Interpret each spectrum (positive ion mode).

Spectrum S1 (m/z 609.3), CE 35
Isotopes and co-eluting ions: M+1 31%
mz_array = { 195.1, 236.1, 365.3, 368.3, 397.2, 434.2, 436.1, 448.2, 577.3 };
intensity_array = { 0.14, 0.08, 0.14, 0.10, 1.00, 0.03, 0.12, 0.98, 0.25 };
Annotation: Ion formula probably C33H41N2O9+. The call may need more than this one scan. (p = 0.73). Retention time: 45.1 min.
Ranked candidates for C33H40N2O9 [M+H]+: 0.51 Reserpine, COC(=O)C1C2CC3c4[nH]c5cc(OC)ccc5c4CCN3CC2CC(OC(=O)c2cc(OC)c(OC)c(OC)c2)C1OC; 0.06 Methoserpidine, COC(=O)C1C2CC3c4[nH]c5ccc(OC)cc5c4CCN3CC2CC(OC(=O)c2cc(OC)c(OC)c(OC)c2)C1OC; 0.43 something else

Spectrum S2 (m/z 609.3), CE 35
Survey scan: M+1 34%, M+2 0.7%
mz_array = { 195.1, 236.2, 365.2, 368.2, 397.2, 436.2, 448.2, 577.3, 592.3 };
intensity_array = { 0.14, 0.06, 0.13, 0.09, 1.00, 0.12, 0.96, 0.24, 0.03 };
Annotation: Ion formula probably C33H41N2O9+. The call may need more than this one scan. Retention time: 41.4 min.

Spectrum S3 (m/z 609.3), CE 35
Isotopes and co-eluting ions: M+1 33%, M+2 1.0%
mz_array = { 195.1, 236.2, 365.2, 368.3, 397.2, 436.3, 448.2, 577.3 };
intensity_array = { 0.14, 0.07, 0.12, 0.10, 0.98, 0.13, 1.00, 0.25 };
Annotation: Ion formula probably C33H41N2O9+. The call may need more than this one scan. (p = 0.75). Retention time: 43.9 min.
Ranked candidates for C33H40N2O9 [M+H]+: 0.51 Reserpine, COC(=O)C1C2CC3c4[nH]c5cc(OC)ccc5c4CCN3CC2CC(OC(=O)c2cc(OC)c(OC)c(OC)c2)C1OC; 0.06 Methoserpidine, COC(=O)C1C2CC3c4[nH]c5ccc(OC)cc5c4CCN3CC2CC(OC(=O)c2cc(OC)c(OC)c(OC)c2)C1OC; 0.43 something else

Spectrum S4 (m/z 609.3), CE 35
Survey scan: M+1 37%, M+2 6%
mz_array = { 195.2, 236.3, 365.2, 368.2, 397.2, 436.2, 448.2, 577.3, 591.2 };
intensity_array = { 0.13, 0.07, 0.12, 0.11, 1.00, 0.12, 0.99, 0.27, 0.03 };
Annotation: Tentatively Reserpine, COC(=O)C1C2CC3c4[nH]c5cc(OC)ccc5c4CCN3CC2CC(OC(=O)c2cc(OC)c(OC)c(OC)c2)C1OC (C33H40N2O9, [M+H]+). The call may need more than this one scan. (p = 0.52). Retention time: 42.6 min.
Ranked candidates for C33H40N2O9 [M+H]+: 0.52 Reserpine, COC(=O)C1C2CC3c4[nH]c5cc(OC)ccc5c4CCN3CC2CC(OC(=O)c2cc(OC)c(OC)c(OC)c2)C1OC; 0.07 Methoserpidine, COC(=O)C1C2CC3c4[nH]c5ccc(OC)cc5c4CCN3CC2CC(OC(=O)c2cc(OC)c(OC)c(OC)c2)C1OC; 0.41 something else

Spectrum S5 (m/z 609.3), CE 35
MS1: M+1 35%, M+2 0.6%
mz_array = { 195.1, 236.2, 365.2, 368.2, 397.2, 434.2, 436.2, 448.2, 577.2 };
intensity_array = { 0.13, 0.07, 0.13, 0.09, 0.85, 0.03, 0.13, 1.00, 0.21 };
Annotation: Tentatively Reserpine, COC(=O)C1C2CC3c4[nH]c5cc(OC)ccc5c4CCN3CC2CC(OC(=O)c2cc(OC)c(OC)c(OC)c2)C1OC (C33H40N2O9, [M+H]+). The call may need more than this one scan. (p = 0.52). Retention time: 55.7 min.
Ranked candidates for C33H40N2O9 [M+H]+: 0.52 Reserpine, COC(=O)C1C2CC3c4[nH]c5cc(OC)ccc5c4CCN3CC2CC(OC(=O)c2cc(OC)c(OC)c(OC)c2)C1OC; 0.07 Methoserpidine, COC(=O)C1C2CC3c4[nH]c5ccc(OC)cc5c4CCN3CC2CC(OC(=O)c2cc(OC)c(OC)c(OC)c2)C1OC; 0.41 something else

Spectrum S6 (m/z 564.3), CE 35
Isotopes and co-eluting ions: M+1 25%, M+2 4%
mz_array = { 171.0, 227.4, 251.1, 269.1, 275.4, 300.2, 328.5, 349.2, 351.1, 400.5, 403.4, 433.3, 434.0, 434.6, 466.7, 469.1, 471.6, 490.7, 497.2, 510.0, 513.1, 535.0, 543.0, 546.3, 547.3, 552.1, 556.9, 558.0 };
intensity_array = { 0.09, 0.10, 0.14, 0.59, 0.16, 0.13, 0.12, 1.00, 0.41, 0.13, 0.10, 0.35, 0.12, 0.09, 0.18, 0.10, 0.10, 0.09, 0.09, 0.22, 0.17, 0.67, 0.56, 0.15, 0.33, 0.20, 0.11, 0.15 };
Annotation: Ion formula probably C27H50NO11+. The call may need more than this one scan. Retention time: 40.7 min.

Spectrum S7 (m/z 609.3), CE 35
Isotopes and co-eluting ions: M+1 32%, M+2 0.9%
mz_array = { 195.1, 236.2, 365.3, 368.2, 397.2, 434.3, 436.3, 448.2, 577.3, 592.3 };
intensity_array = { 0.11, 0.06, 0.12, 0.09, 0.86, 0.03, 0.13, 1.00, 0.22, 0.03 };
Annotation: Ion formula probably C33H41N2O9+. The call may need more than this one scan. (p = 0.68). Retention time: 53.0 min.
Ranked candidates for C33H40N2O9 [M+H]+: 0.51 Reserpine, COC(=O)C1C2CC3c4[nH]c5cc(OC)ccc5c4CCN3CC2CC(OC(=O)c2cc(OC)c(OC)c(OC)c2)C1OC; 0.06 Methoserpidine, COC(=O)C1C2CC3c4[nH]c5ccc(OC)cc5c4CCN3CC2CC(OC(=O)c2cc(OC)c(OC)c(OC)c2)C1OC; 0.43 something else

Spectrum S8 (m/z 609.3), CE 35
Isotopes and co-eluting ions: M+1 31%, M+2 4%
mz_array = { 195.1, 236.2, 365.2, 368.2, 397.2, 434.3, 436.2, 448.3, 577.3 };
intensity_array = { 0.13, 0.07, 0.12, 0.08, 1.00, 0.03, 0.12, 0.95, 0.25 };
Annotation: Tentatively Reserpine, COC(=O)C1C2CC3c4[nH]c5cc(OC)ccc5c4CCN3CC2CC(OC(=O)c2cc(OC)c(OC)c(OC)c2)C1OC (C33H40N2O9, [M+H]+). The call may need more than this one scan. (p = 0.51). Retention time: 48.4 min.
Ranked candidates for C33H40N2O9 [M+H]+: 0.51 Reserpine, COC(=O)C1C2CC3c4[nH]c5cc(OC)ccc5c4CCN3CC2CC(OC(=O)c2cc(OC)c(OC)c(OC)c2)C1OC; 0.07 Methoserpidine, COC(=O)C1C2CC3c4[nH]c5ccc(OC)cc5c4CCN3CC2CC(OC(=O)c2cc(OC)c(OC)c(OC)c2)C1OC; 0.42 something else

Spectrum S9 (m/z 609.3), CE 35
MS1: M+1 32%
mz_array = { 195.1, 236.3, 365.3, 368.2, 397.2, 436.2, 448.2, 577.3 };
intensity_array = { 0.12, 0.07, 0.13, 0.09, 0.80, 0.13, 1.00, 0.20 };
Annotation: Ion formula probably C33H41N2O9+. The call may need more than this one scan. (p = 0.68). Retention time: 56.9 min.
Ranked candidates for C33H40N2O9 [M+H]+: 0.51 Reserpine, COC(=O)C1C2CC3c4[nH]c5cc(OC)ccc5c4CCN3CC2CC(OC(=O)c2cc(OC)c(OC)c(OC)c2)C1OC; 0.06 Methoserpidine, COC(=O)C1C2CC3c4[nH]c5ccc(OC)cc5c4CCN3CC2CC(OC(=O)c2cc(OC)c(OC)c(OC)c2)C1OC; 0.43 something else

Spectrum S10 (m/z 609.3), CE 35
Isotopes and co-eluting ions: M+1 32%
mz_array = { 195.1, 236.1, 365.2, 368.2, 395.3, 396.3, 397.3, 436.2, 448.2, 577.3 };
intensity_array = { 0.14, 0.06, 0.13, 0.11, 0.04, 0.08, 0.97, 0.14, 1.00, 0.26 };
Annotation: Tentatively Reserpine, COC(=O)C1C2CC3c4[nH]c5cc(OC)ccc5c4CCN3CC2CC(OC(=O)c2cc(OC)c(OC)c(OC)c2)C1OC (C33H40N2O9, [M+H]+). The call may need more than this one scan. (p = 0.52). Retention time: 47.2 min.
Ranked candidates for C33H40N2O9 [M+H]+: 0.52 Reserpine, COC(=O)C1C2CC3c4[nH]c5cc(OC)ccc5c4CCN3CC2CC(OC(=O)c2cc(OC)c(OC)c(OC)c2)C1OC; 0.07 Methoserpidine, COC(=O)C1C2CC3c4[nH]c5ccc(OC)cc5c4CCN3CC2CC(OC(=O)c2cc(OC)c(OC)c(OC)c2)C1OC; 0.41 something else

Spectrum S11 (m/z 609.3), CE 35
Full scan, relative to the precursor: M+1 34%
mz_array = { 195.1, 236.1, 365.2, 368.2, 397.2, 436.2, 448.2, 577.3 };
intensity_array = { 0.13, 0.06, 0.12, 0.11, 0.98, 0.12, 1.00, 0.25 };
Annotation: Tentatively Reserpine, COC(=O)C1C2CC3c4[nH]c5cc(OC)ccc5c4CCN3CC2CC(OC(=O)c2cc(OC)c(OC)c(OC)c2)C1OC (C33H40N2O9, [M+H]+). The call may need more than this one scan. (p = 0.51). Retention time: 40.1 min.
Ranked candidates for C33H40N2O9 [M+H]+: 0.51 Reserpine, COC(=O)C1C2CC3c4[nH]c5cc(OC)ccc5c4CCN3CC2CC(OC(=O)c2cc(OC)c(OC)c(OC)c2)C1OC; 0.07 Methoserpidine, COC(=O)C1C2CC3c4[nH]c5ccc(OC)cc5c4CCN3CC2CC(OC(=O)c2cc(OC)c(OC)c(OC)c2)C1OC; 0.42 something else

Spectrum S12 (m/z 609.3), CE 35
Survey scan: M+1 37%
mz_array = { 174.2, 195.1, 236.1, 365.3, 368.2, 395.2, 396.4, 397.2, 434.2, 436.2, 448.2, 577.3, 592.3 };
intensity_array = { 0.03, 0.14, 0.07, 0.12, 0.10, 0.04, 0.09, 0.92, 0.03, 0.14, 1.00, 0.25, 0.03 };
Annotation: Ion formula probably C33H41N2O9+. The call may need more than this one scan. (p = 0.75). Retention time: 49.1 min.
Ranked candidates for C33H40N2O9 [M+H]+: 0.51 Reserpine, COC(=O)C1C2CC3c4[nH]c5cc(OC)ccc5c4CCN3CC2CC(OC(=O)c2cc(OC)c(OC)c(OC)c2)C1OC; 0.06 Methoserpidine, COC(=O)C1C2CC3c4[nH]c5ccc(OC)cc5c4CCN3CC2CC(OC(=O)c2cc(OC)c(OC)c(OC)c2)C1OC; 0.43 something else

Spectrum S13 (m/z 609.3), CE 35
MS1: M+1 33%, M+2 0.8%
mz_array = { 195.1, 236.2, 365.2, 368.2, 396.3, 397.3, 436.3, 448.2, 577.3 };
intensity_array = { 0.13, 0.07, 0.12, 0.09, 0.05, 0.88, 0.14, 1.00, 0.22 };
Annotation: Ion formula probably C33H41N2O9+. The call may need more than this one scan. Retention time: 52.4 min.

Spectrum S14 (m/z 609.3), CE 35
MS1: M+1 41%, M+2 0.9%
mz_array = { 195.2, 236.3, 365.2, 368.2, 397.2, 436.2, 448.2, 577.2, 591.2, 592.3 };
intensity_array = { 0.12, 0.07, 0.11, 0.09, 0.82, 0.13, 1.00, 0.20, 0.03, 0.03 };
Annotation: Ion formula probably C33H41N2O9+. The call may need more than this one scan. (p = 0.75). Retention time: 51.0 min.
Ranked candidates for C33H40N2O9 [M+H]+: 0.51 Reserpine, COC(=O)C1C2CC3c4[nH]c5cc(OC)ccc5c4CCN3CC2CC(OC(=O)c2cc(OC)c(OC)c(OC)c2)C1OC; 0.06 Methoserpidine, COC(=O)C1C2CC3c4[nH]c5ccc(OC)cc5c4CCN3CC2CC(OC(=O)c2cc(OC)c(OC)c(OC)c2)C1OC; 0.43 something else

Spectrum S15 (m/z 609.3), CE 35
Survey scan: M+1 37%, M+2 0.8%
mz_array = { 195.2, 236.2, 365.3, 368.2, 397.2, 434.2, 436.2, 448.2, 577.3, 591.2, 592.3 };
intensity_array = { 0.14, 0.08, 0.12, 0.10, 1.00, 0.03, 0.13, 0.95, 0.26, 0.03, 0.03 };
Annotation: Tentatively Reserpine, COC(=O)C1C2CC3c4[nH]c5cc(OC)ccc5c4CCN3CC2CC(OC(=O)c2cc(OC)c(OC)c(OC)c2)C1OC (C33H40N2O9, [M+H]+). The call may need more than this one scan. (p = 0.51). Retention time: 43.3 min.
Ranked candidates for C33H40N2O9 [M+H]+: 0.51 Reserpine, COC(=O)C1C2CC3c4[nH]c5cc(OC)ccc5c4CCN3CC2CC(OC(=O)c2cc(OC)c(OC)c(OC)c2)C1OC; 0.07 Methoserpidine, COC(=O)C1C2CC3c4[nH]c5ccc(OC)cc5c4CCN3CC2CC(OC(=O)c2cc(OC)c(OC)c(OC)c2)C1OC; 0.42 something else

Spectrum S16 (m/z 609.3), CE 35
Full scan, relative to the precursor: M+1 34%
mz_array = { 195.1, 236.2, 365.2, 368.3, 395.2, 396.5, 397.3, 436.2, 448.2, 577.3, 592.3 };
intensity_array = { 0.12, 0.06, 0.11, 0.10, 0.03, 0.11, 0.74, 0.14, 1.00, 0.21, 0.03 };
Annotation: Tentatively Reserpine, COC(=O)C1C2CC3c4[nH]c5cc(OC)ccc5c4CCN3CC2CC(OC(=O)c2cc(OC)c(OC)c(OC)c2)C1OC (C33H40N2O9, [M+H]+). The call may need more than this one scan. (p = 0.51). Retention time: 53.8 min.
Ranked candidates for C33H40N2O9 [M+H]+: 0.51 Reserpine, COC(=O)C1C2CC3c4[nH]c5cc(OC)ccc5c4CCN3CC2CC(OC(=O)c2cc(OC)c(OC)c(OC)c2)C1OC; 0.07 Methoserpidine, COC(=O)C1C2CC3c4[nH]c5ccc(OC)cc5c4CCN3CC2CC(OC(=O)c2cc(OC)c(OC)c(OC)c2)C1OC; 0.42 something else

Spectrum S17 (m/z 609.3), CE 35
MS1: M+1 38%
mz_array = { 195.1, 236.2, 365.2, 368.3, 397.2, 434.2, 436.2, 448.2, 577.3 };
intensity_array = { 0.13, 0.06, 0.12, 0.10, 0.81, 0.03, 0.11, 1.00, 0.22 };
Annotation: Tentatively Reserpine, COC(=O)C1C2CC3c4[nH]c5cc(OC)ccc5c4CCN3CC2CC(OC(=O)c2cc(OC)c(OC)c(OC)c2)C1OC (C33H40N2O9, [M+H]+). The call may need more than this one scan. (p = 0.51). Retention time: 54.6 min.
Ranked candidates for C33H40N2O9 [M+H]+: 0.51 Reserpine, COC(=O)C1C2CC3c4[nH]c5cc(OC)ccc5c4CCN3CC2CC(OC(=O)c2cc(OC)c(OC)c(OC)c2)C1OC; 0.07 Methoserpidine, COC(=O)C1C2CC3c4[nH]c5ccc(OC)cc5c4CCN3CC2CC(OC(=O)c2cc(OC)c(OC)c(OC)c2)C1OC; 0.42 something else

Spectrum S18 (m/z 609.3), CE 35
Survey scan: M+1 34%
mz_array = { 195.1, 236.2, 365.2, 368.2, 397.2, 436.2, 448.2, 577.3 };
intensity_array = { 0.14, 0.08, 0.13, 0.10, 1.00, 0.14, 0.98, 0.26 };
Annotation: Tentatively Reserpine, COC(=O)C1C2CC3c4[nH]c5cc(OC)ccc5c4CCN3CC2CC(OC(=O)c2cc(OC)c(OC)c(OC)c2)C1OC (C33H40N2O9, [M+H]+). The call may need more than this one scan. (p = 0.51). Retention time: 40.7 min.
Ranked candidates for C33H40N2O9 [M+H]+: 0.51 Reserpine, COC(=O)C1C2CC3c4[nH]c5cc(OC)ccc5c4CCN3CC2CC(OC(=O)c2cc(OC)c(OC)c(OC)c2)C1OC; 0.07 Methoserpidine, COC(=O)C1C2CC3c4[nH]c5ccc(OC)cc5c4CCN3CC2CC(OC(=O)c2cc(OC)c(OC)c(OC)c2)C1OC; 0.42 something else

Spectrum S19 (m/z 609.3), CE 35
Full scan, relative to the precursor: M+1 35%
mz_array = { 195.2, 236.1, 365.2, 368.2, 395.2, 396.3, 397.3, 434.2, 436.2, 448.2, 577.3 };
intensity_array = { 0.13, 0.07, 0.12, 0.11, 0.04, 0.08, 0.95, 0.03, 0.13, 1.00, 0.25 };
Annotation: Ion formula probably C33H41N2O9+. The call may need more than this one scan. (p = 0.74). Retention time: 49.6 min.
Ranked candidates for C33H40N2O9 [M+H]+: 0.51 Reserpine, COC(=O)C1C2CC3c4[nH]c5cc(OC)ccc5c4CCN3CC2CC(OC(=O)c2cc(OC)c(OC)c(OC)c2)C1OC; 0.06 Methoserpidine, COC(=O)C1C2CC3c4[nH]c5ccc(OC)cc5c4CCN3CC2CC(OC(=O)c2cc(OC)c(OC)c(OC)c2)C1OC; 0.43 something else

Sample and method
Organism listed for the study: Jatropha curcas
Mass spectrometer: LTQ-FT (Thermo Fisher Scientific)
Sample metadata: organism: Jatropha curcas; tissue: leaf; isolate: KDRI2022_MSR1_SSP003
Dataset: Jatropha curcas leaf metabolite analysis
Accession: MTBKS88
